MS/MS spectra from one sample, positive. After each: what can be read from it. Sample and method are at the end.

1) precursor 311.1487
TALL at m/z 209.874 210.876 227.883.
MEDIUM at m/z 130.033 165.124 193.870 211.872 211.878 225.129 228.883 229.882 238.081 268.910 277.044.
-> The ion is C16H23O6+. This scan alone may not settle the call. Much of the strong signal is not assigned to this ion. RT 4.9 min. Collision energy 15.

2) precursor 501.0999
TALL at m/z 325.068 [C16H14NaO6+].
MEDIUM at m/z 133.103 154.011 199.021 [C6H8NaO6+] 285.219 307.096 326.062 329.159.
SHORT at m/z 174.898 246.841 316.809 324.190 327.115 439.086.
-> Tentative composition C22H22NaO12+. RT 4.9 min. Collision energy 15.

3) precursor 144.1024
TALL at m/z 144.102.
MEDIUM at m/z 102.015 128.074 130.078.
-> Tentative composition C7H14NO2+. This scan alone may not settle the call. RT 5.1 min. Collision energy 15.

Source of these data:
Mass spectrometer: Waters SYNAPT G2-S
